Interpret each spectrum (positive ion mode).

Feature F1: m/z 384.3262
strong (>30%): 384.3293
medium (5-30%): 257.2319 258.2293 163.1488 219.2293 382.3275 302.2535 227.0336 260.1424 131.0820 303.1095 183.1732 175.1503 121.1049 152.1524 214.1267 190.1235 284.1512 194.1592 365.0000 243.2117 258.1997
Ion formula probably C26H42NO+. This scan alone may not settle the call. Much of the strong signal is not assigned to this ion. RT = 8.0 min

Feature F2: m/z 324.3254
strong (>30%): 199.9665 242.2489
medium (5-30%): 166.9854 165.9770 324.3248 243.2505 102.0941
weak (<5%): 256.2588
Ion C21H42NO+, likely [M+H]+ of C21H41NO; structure open. Much of the strong signal is not assigned to this ion. RT = 8.1 min

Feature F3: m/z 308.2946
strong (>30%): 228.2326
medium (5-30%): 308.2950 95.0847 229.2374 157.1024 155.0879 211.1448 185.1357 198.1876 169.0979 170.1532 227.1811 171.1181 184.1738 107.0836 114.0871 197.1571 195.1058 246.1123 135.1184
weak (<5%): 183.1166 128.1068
Ion formula probably C20H38NO+. RT = 7.7 min.
Fragment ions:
- 95.0847 C7H11+
- 128.1068 C7H14NO+ (C13H24 lost)
- 170.1532 C10H20NO+ (C10H18 lost)
- 228.2326 C14H30NO+ (C6H8 lost)
- 308.2950 C20H38NO+ precursor

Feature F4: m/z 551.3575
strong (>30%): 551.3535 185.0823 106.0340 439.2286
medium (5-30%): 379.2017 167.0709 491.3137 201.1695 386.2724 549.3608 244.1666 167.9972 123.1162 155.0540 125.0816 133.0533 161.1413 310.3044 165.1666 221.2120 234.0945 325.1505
Ion formula probably C29H52NaO8+. This scan alone may not settle the call. RT = 8.1 min

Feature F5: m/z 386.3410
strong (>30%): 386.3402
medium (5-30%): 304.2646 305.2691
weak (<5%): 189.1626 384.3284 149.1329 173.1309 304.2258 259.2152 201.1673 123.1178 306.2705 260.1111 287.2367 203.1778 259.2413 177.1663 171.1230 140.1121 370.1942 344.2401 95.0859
Ion formula probably C26H44NO+. RT = 8.2 min.
Fragment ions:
- 95.0859 C7H11+
- 123.1178 C9H15+
- 149.1329 C11H17+
- 173.1309 C13H17+
- 189.1626 C14H21+ (C12H23NO lost)
- 203.1778 C15H23+ (C11H21NO lost)
- 259.2413 C19H31+ (C7H13NO lost)
- 287.2367 C20H31O+ (C6H13N lost)
- 304.2646 C20H34NO+ (C6H10 lost)
- 386.3402 C26H44NO+ precursor

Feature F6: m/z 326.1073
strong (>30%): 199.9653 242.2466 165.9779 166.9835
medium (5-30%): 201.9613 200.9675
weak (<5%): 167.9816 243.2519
Ion formula probably C16H24NS3+. RT = 8.1 min.
Fragment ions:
- 165.9779 C7H4NS2+ (C9H20S lost)
- 199.9653 C7H6NS3+ (C9H18 lost)

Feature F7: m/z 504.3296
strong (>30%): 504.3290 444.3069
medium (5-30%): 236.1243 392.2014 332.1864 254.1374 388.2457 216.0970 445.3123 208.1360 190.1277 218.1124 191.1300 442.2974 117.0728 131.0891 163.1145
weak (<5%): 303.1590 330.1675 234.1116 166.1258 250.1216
Ion C27H47NNaO6+, likely [M+Na]+ of C27H47NO6; structure open. This scan alone may not settle the call. RT = 7.7 min.
Fragment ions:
- 236.1243 C11H19NNaO3+
- 303.1590 C16H24NaO4+
- 330.1675 C17H25NNaO4+ (C10H22O2 lost)
- 388.2457 C21H35NNaO4+ (C6H12O2 lost)
- 392.2014 C19H31NNaO6+ (C8H16 lost)
- 444.3069 C25H43NNaO4+ (C2H4O2 lost)
- 504.3290 C27H47NNaO6+ precursor

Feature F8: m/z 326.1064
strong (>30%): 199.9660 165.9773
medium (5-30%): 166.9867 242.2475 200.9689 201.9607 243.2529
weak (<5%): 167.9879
Ion formula probably C16H24NS3+. RT = 8.1 min.
Fragment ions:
- 165.9773 C7H4NS2+ (C9H20S lost)
- 199.9660 C7H6NS3+ (C9H18 lost)

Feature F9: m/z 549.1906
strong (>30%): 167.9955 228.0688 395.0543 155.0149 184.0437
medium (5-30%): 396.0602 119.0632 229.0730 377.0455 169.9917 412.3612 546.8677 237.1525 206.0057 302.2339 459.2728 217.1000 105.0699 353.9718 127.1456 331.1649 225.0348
Ion C27H37N2O4S3+, likely [M+H]+ of C27H36N2O4S3; structure open. RT = 7.7 min.
Fragment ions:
- 105.0699 C8H9+
- 119.0632 C4H11N2S+
- 155.0149 C7H7O2S+
- 169.9917 C6H4NO3S+
- 184.0437 C8H10NO2S+
- 228.0688 C10H14NO3S+
- 237.1525 C11H25O3S+
- 377.0455 C17H17N2O2S3+ (C10H20O2 lost)
- 395.0543 C17H19N2O3S3+ (C10H18O lost)

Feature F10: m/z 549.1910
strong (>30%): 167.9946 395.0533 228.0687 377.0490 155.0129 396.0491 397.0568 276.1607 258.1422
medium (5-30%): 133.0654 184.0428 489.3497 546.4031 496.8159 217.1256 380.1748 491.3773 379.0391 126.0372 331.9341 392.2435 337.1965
Ion C27H37N2O4S3+, likely [M+H]+ of C27H36N2O4S3; structure open. This scan alone may not settle the call. RT = 7.7 min.
Fragment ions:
- 126.0372 C6H8NS+
- 133.0654 C9H9O+
- 167.9946 C7H6NS2+
- 184.0428 C8H10NO2S+
- 217.1256 C11H21O2S+
- 228.0687 C10H14NO3S+
- 392.2435 C26H34NS+ (CH3NO4S2 lost)
- 395.0533 C17H19N2O3S3+ (C10H18O lost)
- 397.0568 C18H21O4S3+ (C9H16N2 lost)

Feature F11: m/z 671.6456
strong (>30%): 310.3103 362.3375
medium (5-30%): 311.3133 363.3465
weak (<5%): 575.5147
Ion formula probably C44H83N2O2+. Another ion of the same compound would help confirm this. RT = 8.1 min.
Fragment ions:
- 310.3103 C20H40NO+

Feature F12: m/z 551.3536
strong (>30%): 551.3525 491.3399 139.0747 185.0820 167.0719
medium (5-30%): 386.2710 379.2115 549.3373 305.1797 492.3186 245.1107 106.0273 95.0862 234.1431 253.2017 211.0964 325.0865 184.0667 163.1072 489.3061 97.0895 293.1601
Ion C29H52NaO8+, likely [M+Na]+ of C29H52O8; structure open. This scan alone may not settle the call. RT = 8.2 min.
Fragment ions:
- 95.0862 C7H11+
- 139.0747 C8H11O2+
- 185.0820 C9H13O4+
- 211.0964 C11H15O4+
- 293.1601 C13H25O7+
- 325.0865 C13H18NaO8+
- 379.2115 C19H32NaO6+ (C10H20O2 lost)
- 491.3399 C29H47O6+ (H5NaO2 lost)
- 551.3525 C29H52NaO8+ precursor

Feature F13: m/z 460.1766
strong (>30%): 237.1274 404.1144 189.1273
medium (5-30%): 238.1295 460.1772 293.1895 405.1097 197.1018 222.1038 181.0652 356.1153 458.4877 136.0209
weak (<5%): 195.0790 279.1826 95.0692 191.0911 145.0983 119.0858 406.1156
Precursor loses C4H8 to 404.1144. Ranked ion formulas (unconfirmed): C24H30NO6S+ (score 0.10, explains 82%). RT = 8.2 min

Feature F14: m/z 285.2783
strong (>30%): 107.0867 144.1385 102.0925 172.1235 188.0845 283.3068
Ion formula probably C18H37O2+. RT = 8.2 min

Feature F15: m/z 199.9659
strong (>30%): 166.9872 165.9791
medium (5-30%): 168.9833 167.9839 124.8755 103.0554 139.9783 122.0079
Ion formula C7H6NS3+; adduct and structure open. This scan alone may not settle the call. RT = 8.1 min

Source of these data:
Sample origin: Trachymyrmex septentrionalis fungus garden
Mass spectrometer: maXis
Sample metadata: latitude and longitude as deposited: 34.58 N, 78.45 W; extract: dichloromethane-methanol 2:1; method: reverse phase C18, ESI positive, maXis Q-TOF; material: fungus garden
Title: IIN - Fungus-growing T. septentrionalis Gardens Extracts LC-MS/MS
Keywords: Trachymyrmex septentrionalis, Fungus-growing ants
